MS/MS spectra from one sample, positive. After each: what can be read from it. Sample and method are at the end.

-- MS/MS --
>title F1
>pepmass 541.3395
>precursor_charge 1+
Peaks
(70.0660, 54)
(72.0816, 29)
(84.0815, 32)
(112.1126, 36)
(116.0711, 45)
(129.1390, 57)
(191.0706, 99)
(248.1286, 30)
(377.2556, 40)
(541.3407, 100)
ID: C30H45N4O5+; most likely C30H44N4O5 as [M+H]+. No structure assigned. Estimated probability 0.73. Observed at 8.9 min.
Fragment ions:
- m/z 541.3407 C30H45N4O5+ precursor
- m/z 377.2556 C20H33N4O3+
- m/z 248.1286 C14H18NO3+
- m/z 191.0706 C11H11O3+
- m/z 129.1390 C7H17N2+
- m/z 116.0711 C5H10NO2+
- m/z 112.1126 C7H14N+
- m/z 84.0815 C5H10N+
- m/z 72.0816 C4H10N+
- m/z 70.0660 C4H8N+

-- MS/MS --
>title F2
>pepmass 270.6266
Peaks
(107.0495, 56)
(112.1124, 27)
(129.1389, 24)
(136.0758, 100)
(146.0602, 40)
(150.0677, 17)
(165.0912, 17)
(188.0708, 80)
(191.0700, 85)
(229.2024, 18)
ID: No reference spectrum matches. Formula: undetermined. Observed at 8.9 min.

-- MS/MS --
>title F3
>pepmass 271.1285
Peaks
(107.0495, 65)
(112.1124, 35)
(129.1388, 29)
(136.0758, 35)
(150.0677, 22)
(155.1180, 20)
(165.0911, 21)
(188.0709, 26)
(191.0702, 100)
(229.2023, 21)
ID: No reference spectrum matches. Tentative formulas, best first: C12H19N2O5+, score 0.31. Low-mass fragments fit 129.1388 C7H17N2+, 112.1124 C7H14N+. Observed at 8.9 min.

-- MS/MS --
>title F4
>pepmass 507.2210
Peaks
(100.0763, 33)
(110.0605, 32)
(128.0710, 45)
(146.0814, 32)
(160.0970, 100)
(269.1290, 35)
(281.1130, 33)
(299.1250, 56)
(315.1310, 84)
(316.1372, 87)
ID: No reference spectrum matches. Formula: undetermined. Low-mass fragments fit 146.0814 C6H12NO3+, 110.0605 C6H8NO+, 100.0763 C5H10NO+. Observed at 8.9 min.

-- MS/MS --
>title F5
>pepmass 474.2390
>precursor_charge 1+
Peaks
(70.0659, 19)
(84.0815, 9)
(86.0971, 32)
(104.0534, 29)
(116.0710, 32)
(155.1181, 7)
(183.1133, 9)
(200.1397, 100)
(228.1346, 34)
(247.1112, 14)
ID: C20H36N5O6S+; most likely C20H35N5O6S as [M+H]+. No structure assigned. Estimated probability 0.78. Observed at 9.0 min.
Fragment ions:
- m/z 228.1346 C10H18N3O3+
- m/z 200.1397 C9H18N3O2+
- m/z 183.1133 C9H15N2O2+
- m/z 155.1181 C8H15N2O+
- m/z 116.0710 C5H10NO2+
- m/z 104.0534 C4H10NS+
- m/z 86.0971 C5H12N+
- m/z 84.0815 C5H10N+
- m/z 70.0659 C4H8N+

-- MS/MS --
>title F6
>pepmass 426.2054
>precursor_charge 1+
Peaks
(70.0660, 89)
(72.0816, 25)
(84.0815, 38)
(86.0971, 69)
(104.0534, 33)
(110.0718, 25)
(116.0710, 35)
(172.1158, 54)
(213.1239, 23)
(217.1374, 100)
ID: [M+H]+ of C20H31N3O5S; a weak lead is Met-Leu-Tyr, CSCCC(N)C(=O)NC(CC(C)C)C(=O)NC(Cc1ccc(O)cc1)C(=O)O or something close to it. Estimated probability 0.51. Observed at 9.0 min.
Fragment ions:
- m/z 217.1374 C10H21N2OS+
- m/z 213.1239 C10H17N2O3+
- m/z 172.1158 C9H18NS+
- m/z 116.0710 C5H10NO2+
- m/z 110.0718 C5H8N3+
- m/z 104.0534 C4H10NS+
- m/z 86.0971 C5H12N+
- m/z 84.0815 C5H10N+
- m/z 72.0816 C4H10N+
- m/z 70.0660 C4H8N+

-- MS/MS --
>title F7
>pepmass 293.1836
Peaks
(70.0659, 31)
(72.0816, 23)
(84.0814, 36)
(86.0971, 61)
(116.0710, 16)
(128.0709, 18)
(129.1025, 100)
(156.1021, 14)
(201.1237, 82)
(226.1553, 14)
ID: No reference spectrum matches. Formula: undetermined. Low-mass fragments fit 116.0710 C5H10NO2+, 86.0971 C5H12N+, 84.0814 C5H10N+, 72.0816 C4H10N+, 70.0659 C4H8N+. Often a marker: 86.0971 (leucine or isoleucine immonium), 84.0814 (lysine or pipecolate immonium), 70.0659 (proline immonium); isomers are possible. Observed at 9.0 min.

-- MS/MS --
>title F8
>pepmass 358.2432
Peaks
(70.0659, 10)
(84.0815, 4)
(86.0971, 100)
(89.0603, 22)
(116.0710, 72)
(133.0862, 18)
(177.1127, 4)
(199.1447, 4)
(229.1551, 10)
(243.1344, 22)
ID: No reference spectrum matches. Formula: undetermined. Low-mass fragments fit 116.0710 C5H10NO2+, 89.0603 C4H9O2+, 86.0971 C5H12N+, 70.0659 C4H8N+. Often a marker: 89.0603 (polyethylene glycol unit), 86.0971 (leucine or isoleucine immonium); isomers are possible. Observed at 9.3 min.

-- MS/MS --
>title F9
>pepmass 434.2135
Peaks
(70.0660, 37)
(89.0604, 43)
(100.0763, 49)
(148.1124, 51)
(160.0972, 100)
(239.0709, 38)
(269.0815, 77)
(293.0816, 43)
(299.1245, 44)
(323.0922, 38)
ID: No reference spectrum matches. Formula: undetermined. Low-mass fragments fit 148.1124 C10H14N+, 100.0763 C5H10NO+, 89.0604 C4H9O2+, 70.0660 C4H8N+. Often a marker: 89.0604 (polyethylene glycol unit), 70.0660 (proline immonium); isomers are possible. Observed at 9.3 min.

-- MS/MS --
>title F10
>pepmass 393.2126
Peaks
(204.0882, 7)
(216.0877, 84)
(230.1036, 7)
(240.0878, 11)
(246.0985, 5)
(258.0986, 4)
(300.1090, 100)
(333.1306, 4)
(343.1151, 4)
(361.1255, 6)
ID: The ion is C19H29N4O5+. This scan alone may not settle the call. Observed at 9.3 min.

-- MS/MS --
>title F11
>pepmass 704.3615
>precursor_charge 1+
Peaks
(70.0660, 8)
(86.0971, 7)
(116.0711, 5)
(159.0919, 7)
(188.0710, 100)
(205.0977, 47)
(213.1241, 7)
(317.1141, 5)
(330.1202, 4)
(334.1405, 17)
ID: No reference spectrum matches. Tentative formulas, best first: C32H54N3O14+, score 0.15. Low-mass fragments fit 159.0919 C10H11N2+, 116.0711 C5H10NO2+, 86.0971 C5H12N+, 70.0660 C4H8N+. Observed at 9.5 min.

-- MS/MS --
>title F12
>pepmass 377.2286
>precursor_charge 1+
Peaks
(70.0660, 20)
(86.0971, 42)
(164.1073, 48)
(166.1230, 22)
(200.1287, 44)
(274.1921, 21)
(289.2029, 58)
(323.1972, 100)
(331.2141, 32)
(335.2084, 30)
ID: C17H33N2O7+; most likely C17H32N2O7 as [M+H]+. No structure assigned. Estimated probability 0.85. Observed at 9.5 min.
Fragment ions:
- m/z 335.2084 C16H31O7+ (loss of CH2N2)
- m/z 323.1972 C17H27N2O4+ (loss of 3 H2O)
- m/z 289.2029 C15H29O5+ (loss of C2H4N2O2)
- m/z 200.1287 C10H18NO3+
- m/z 166.1230 C10H16NO+
- m/z 164.1073 C10H14NO+
- m/z 86.0971 C5H12N+
- m/z 70.0660 C4H8N+

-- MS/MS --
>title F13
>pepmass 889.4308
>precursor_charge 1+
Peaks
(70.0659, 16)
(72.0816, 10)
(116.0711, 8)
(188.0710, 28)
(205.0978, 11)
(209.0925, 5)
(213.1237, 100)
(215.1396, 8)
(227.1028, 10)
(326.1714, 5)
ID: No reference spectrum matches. Formula: undetermined. Low-mass fragments fit 116.0711 C5H10NO2+, 72.0816 C4H10N+, 70.0659 C4H8N+. Often a marker: 70.0659 (proline immonium); isomers are possible. Observed at 9.5 min.

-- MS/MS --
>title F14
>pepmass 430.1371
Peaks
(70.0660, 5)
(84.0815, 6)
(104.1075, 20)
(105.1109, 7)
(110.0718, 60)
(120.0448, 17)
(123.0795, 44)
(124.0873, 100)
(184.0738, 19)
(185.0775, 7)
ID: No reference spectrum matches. Formula: undetermined. Low-mass fragments fit 124.0873 C6H10N3+, 110.0718 C5H8N3+, 104.1075 C5H14NO+, 84.0815 C5H10N+. Often a marker: 110.0718 (histidine immonium), 104.1075 (choline); isomers are possible. Observed at 9.7 min.

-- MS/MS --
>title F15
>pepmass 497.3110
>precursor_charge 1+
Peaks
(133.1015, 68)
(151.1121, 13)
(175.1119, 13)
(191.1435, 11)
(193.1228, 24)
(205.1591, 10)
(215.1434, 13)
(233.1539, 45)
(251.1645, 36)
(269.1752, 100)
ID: Ion formula probably C27H45O8+. Estimated probability 0.53. Observed at 9.8 min.
Fragment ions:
- m/z 269.1752 C15H25O4+
- m/z 251.1645 C15H23O3+
- m/z 233.1539 C15H21O2+
- m/z 215.1434 C15H19O+
- m/z 205.1591 C14H21O+
- m/z 193.1228 C12H17O2+
- m/z 191.1435 C13H19O+
- m/z 175.1119 C12H15O+
- m/z 151.1121 C10H15O+
- m/z 133.1015 C10H13+

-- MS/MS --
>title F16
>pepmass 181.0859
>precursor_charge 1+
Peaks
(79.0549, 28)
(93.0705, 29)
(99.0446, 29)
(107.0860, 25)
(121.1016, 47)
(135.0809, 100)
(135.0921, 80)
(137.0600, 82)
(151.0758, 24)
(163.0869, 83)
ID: C10H13O3+; most likely C10H12O3 as [M+H]+. No structure assigned. Estimated probability 0.85. Observed at 9.8 min.
Fragment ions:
- m/z 151.0758 C9H11O2+ (loss of CH2O)
- m/z 137.0600 C8H9O2+ (loss of C2H4O)
- m/z 135.0809 C9H11O+ (loss of CH2O2)
- m/z 107.0860 C8H11+ (loss of C2H2O3)
- m/z 99.0446 C5H7O2+ (loss of C5H6O)
- m/z 93.0705 C7H9+ (loss of C3H4O3)
- m/z 79.0549 C6H7+
Possible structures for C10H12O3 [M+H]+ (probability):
- Coniferyl alcohol, COc1cc(C=CCO)ccc1O: 0.17
- Anisyl acetate, COc1ccc(COC(C)=O)cc1: 0.05
- furan-2-ylmethyl 3-methylbut-2-enoate, CC(C)=CC(=O)OCc1ccco1: 0.03
- none of these: 0.75

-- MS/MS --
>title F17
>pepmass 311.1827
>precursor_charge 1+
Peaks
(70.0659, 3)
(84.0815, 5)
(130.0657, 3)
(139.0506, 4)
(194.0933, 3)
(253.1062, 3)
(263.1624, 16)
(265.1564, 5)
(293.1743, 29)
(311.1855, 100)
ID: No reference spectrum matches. Formula: undetermined. Low-mass fragments fit 84.0815 C5H10N+, 70.0659 C4H8N+. Often a marker: 84.0815 (lysine or pipecolate immonium); isomers are possible. Observed at 10.0 min.

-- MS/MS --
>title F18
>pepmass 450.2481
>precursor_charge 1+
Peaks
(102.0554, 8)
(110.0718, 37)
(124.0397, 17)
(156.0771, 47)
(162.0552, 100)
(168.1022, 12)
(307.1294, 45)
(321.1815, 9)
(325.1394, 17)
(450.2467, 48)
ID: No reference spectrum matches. Formula: undetermined. Low-mass fragments fit 156.0771 C6H10N3O2+, 110.0718 C5H8N3+, 102.0554 C4H8NO2+. Often a marker: 110.0718 (histidine immonium); isomers are possible. Observed at 10.0 min.

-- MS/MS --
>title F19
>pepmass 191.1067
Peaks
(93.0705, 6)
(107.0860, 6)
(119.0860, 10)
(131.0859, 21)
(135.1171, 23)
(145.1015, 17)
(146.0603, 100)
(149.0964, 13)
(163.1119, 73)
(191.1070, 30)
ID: The ion is C12H15O2+. Estimated probability 0.99. Observed at 10.0 min.
Fragment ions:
- m/z 191.1070 C12H15O2+ precursor
- m/z 163.1119 C11H15O+ (loss of CO)
- m/z 149.0964 C10H13O+ (loss of C2H2O)
- m/z 145.1015 C11H13+ (loss of CH2O2)
- m/z 135.1171 C10H15+ (loss of C2O2)
- m/z 131.0859 C10H11+ (loss of C2H4O2)
- m/z 119.0860 C9H11+ (loss of C3H4O2)
- m/z 107.0860 C8H11+ (loss of C4H4O2)
- m/z 93.0705 C7H9+ (loss of C5H6O2)

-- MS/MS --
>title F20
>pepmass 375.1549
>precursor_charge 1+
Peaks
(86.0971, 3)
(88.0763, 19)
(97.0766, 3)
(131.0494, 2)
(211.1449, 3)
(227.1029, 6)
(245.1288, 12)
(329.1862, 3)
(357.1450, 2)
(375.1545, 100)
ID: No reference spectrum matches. Tentative formulas, best first: C19H23N2O6+, score 0.72. If right, neutral C19H22N2O6, [M+H]+. Under C19H23N2O6+: main product ions: 357.1450 C19H21N2O5+, 245.1288 C14H17N2O2+, 227.1029 C10H15N2O4+, 211.1449 C11H19N2O2+, 131.0494 C9H7O+, 97.0766 C5H9N2+, 88.0763 C4H10NO+, 86.0971 C5H12N+. Precursor loses H2O to 357.1450. Observed at 10.4 min.

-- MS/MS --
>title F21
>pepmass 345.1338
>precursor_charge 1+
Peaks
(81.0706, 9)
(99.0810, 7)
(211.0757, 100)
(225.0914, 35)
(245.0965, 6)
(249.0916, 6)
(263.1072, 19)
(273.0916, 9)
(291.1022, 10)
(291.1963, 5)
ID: C19H21O6+; most likely C19H20O6 as [M+H]+. No structure assigned. Estimated probability 0.80. Observed at 10.4 min.
Fragment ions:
- m/z 291.1022 C19H15O3+ (loss of 3 H2O)
- m/z 273.0916 C19H13O2+ (loss of H8O4)
- m/z 263.1072 C18H15O2+ (loss of CH6O4)
- m/z 249.0916 C17H13O2+ (loss of C2H8O4)
- m/z 245.0965 C18H13O+
- m/z 225.0914 C15H13O2+
- m/z 211.0757 C14H11O2+
- m/z 99.0810 C6H11O+
- m/z 81.0706 C6H9+
Possible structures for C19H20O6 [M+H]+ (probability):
- carpinontriol B, O=C1CCc2ccc(O)c(c2)-c2cc(ccc2O)CC(O)C(O)C1O: 0.09
- O=C1CC(O)Cc2ccc(O)c(c2)-c2cc(ccc2O)CC(O)C1O: 0.05
- Carpinontriol A, O=C1CC(O)C(O)Cc2ccc(O)c(c2)-c2cc(ccc2O)CC1O: 0.04
- none of these: 0.82

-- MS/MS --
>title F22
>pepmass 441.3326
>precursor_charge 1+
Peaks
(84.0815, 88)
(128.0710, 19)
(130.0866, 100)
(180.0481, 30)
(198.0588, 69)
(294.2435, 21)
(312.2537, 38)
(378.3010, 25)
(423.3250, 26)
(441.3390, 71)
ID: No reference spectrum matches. Formula: undetermined. Low-mass fragments fit 84.0815 C5H10N+. Often a marker: 84.0815 (lysine or pipecolate immonium); isomers are possible. Observed at 10.4 min.

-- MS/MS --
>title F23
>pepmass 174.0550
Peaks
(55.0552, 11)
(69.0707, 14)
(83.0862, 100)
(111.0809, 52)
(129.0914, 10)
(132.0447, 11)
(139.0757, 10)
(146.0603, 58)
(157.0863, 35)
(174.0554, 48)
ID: Ion formula probably C10H8NO2+. This spectrum alone may not be enough to confirm it. Some main peaks are unassigned, so the spectrum may be mixed. Observed at 10.4 min.

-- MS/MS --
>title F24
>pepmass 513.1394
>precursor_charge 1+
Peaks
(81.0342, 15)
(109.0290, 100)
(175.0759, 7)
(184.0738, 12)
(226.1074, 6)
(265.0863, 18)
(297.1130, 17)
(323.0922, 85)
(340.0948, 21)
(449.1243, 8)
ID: Ion formula probably C26H25O11+. Estimated probability 0.51. Observed at 10.5 min.
Fragment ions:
- m/z 449.1243 C25H21O8+ (loss of CH2O2 + H2O)
- m/z 340.0948 C19H16O6+•
- m/z 323.0922 C19H15O5+
- m/z 297.1130 C18H17O4+
- m/z 265.0863 C17H13O3+
- m/z 184.0738 C9H12O4+•
- m/z 175.0759 C11H11O2+
- m/z 109.0290 C6H5O2+
- m/z 81.0342 C5H5O+

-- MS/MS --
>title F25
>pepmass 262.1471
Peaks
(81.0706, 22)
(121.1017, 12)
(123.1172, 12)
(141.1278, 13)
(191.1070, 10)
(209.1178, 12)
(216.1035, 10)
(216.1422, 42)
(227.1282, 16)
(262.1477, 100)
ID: Ion formula probably C12H24NO3S+. Estimated probability 0.59. Observed at 10.5 min.
Fragment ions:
- m/z 262.1477 C12H24NO3S+ precursor
- m/z 216.1422 C11H22NOS+ (loss of CH2O2)
- m/z 141.1278 C9H17O+
- m/z 123.1172 C9H15+
- m/z 121.1017 C9H13+
- m/z 81.0706 C6H9+

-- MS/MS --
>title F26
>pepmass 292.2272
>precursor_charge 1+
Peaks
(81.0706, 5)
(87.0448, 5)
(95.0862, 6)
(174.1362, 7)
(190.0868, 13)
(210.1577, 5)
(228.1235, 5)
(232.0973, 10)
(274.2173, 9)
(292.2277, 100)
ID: The ion is C18H30NO2+. Observed at 10.7 min.

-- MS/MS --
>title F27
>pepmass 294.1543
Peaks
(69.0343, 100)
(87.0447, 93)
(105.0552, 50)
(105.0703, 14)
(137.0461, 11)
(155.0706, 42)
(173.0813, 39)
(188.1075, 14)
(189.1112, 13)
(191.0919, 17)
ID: [M+NH4]+ of C12H20O7; a weak lead is 3R-[3R-(3R-Hydroxybutyryloxy)-butyryloxy)buteric acid, CC(O)CC(=O)OC(C)CC(=O)OC(C)CC(=O)O or something close to it. Estimated probability 0.51. Observed at 11.0 min.
Fragment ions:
- m/z 191.0919 C8H15O5+
- m/z 173.0813 C8H13O4+
- m/z 155.0706 C8H11O3+
- m/z 105.0703 C8H9+
- m/z 105.0552 C4H9O3+
- m/z 87.0447 C4H7O2+
- m/z 69.0343 C4H5O+
Possible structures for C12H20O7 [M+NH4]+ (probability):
- 3R-[3R-(3R-Hydroxybutyryloxy)-butyryloxy)buteric acid, CC(O)CC(=O)OC(C)CC(=O)OC(C)CC(=O)O: 0.38
- 2-[3-(4-hydroxybutanoyloxy)butanoyloxy]butanoic acid, CCC(OC(=O)CC(C)OC(=O)CCCO)C(=O)O: 0.06
- none of these: 0.56

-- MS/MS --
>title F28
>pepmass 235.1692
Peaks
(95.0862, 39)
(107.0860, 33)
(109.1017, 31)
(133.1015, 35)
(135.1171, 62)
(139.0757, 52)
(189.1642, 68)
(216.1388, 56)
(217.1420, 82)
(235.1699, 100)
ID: C15H23O2+; most likely C15H22O2 as [M+H]+. No structure assigned. Estimated probability 0.94. Observed at 11.1 min.
Fragment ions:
- m/z 235.1699 C15H23O2+ precursor
- m/z 189.1642 C14H21+ (loss of CH2O2)
- m/z 139.0757 C8H11O2+ (loss of C7H12)
- m/z 135.1171 C10H15+
- m/z 133.1015 C10H13+
- m/z 109.1017 C8H13+
- m/z 107.0860 C8H11+
- m/z 95.0862 C7H11+

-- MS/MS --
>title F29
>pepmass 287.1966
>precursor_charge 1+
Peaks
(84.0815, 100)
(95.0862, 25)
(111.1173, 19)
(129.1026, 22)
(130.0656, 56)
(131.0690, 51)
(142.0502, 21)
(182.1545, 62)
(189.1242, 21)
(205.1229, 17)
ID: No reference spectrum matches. Tentative formulas, best first: C14H27N2O4+, score 0.61. If right, neutral C14H26N2O4, [M+H]+. Under C14H27N2O4+: peaks explained: 205.1229 C13H17O2+, 189.1242 C8H17N2O3+, 182.1545 C11H20NO+, 142.0502 C6H8NO3+, 130.0656 C9H8N+, 129.1026 C6H13N2O+, 111.1173 C8H15+, 95.0862 C7H11+, 84.0815 C5H10N+. Observed at 11.2 min.

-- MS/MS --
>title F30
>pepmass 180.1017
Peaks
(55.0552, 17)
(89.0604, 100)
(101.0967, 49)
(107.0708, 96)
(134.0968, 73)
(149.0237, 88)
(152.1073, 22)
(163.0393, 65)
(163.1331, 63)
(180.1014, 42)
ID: C10H14NO2+; most likely C10H13NO2 as [M+H]+. No structure assigned. Observed at 11.2 min.

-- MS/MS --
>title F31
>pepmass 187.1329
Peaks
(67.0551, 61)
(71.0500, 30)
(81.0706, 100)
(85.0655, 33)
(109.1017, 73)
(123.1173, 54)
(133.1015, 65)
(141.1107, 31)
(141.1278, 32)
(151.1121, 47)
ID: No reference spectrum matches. Formula: undetermined. Precursor loses 2 H2O to 151.1121, CH2O2 to 141.1278, 3 H2O to 133.1015, CH2O2 + H2O to 123.1173. Low-mass fragments fit 123.1173 C9H15+, 109.1017 C8H13+, 85.0655 C5H9O+, 81.0706 C6H9+, 71.0500 C4H7O+, 67.0551 C5H7+. Observed at 11.3 min.

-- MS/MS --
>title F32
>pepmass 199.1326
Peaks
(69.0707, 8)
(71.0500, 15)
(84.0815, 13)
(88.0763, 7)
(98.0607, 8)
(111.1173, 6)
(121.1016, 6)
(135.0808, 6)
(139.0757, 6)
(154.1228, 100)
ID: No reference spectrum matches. Formula: undetermined. Low-mass fragments fit 121.1016 C9H13+, 111.1173 C8H15+, 71.0500 C4H7O+, 69.0707 C5H9+. Observed at 11.5 min.

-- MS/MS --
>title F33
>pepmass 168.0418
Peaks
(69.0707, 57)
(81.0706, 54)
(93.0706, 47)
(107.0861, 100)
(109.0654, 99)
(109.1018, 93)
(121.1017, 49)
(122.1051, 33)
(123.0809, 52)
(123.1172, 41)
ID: Ion formula probably C9H7NNaO+. Another ion of the same compound would help confirm this. Some main peaks are unassigned, so the spectrum may be mixed. Observed at 11.5 min.

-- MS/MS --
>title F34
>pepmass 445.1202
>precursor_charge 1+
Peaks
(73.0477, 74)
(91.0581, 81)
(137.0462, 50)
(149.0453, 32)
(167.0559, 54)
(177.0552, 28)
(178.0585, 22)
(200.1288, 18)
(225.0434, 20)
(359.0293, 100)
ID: Ion formula probably C20H26KN2O5S+. Observed at 11.5 min.

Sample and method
Species: Mus musculus
Mass spectrometer: Q-Exactive
Study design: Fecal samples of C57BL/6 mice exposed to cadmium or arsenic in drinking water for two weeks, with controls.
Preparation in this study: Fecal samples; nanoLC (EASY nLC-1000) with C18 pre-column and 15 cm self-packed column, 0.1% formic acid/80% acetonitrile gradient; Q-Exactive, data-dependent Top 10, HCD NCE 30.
This injection: time: 2 weeks exposure; strain: C57BL/6; medium: drinking water; material: feces; method: nanoLC Q-Exactive positive DDA
Study: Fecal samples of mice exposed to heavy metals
